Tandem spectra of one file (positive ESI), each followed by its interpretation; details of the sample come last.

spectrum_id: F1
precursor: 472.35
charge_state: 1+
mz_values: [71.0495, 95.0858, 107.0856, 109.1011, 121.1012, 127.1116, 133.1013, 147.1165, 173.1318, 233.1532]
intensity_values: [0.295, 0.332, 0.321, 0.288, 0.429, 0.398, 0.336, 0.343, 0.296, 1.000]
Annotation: Likely formula C30H46O4 ([M+H]+, ion C30H47O4+). What was isolated is the M+1 isotope of that ion. tR 295 s.

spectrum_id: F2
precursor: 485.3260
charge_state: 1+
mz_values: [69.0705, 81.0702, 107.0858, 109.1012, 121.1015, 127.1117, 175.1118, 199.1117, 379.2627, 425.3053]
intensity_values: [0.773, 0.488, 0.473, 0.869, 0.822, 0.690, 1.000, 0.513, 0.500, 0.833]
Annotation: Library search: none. Formula: undetermined. Small ions: 127.1117 C8H15O+, 109.1012 C8H13+, 107.0858 C8H11+, 81.0702 C6H9+. tR 296 s.

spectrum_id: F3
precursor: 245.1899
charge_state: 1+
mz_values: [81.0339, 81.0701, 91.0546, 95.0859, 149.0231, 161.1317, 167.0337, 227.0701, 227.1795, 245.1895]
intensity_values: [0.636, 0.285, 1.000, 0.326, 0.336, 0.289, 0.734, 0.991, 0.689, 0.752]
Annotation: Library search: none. Formula: undetermined. Small ions: 95.0859 C7H11+, 91.0546 C7H7+, 81.0701 C6H9+, 81.0339 C5H5O+. Commonly read as 91.0546 (benzyl or tropylium), though other structures fit. tR 298 s.

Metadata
Organism: Euphorbiaceae
Mass spectrometer: Q-Exactive Plus
Preparation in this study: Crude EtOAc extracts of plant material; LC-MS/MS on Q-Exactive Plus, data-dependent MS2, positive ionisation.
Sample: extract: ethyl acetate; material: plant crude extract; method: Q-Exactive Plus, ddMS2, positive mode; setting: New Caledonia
Project: New Caledonian Euphorbiaceae part2
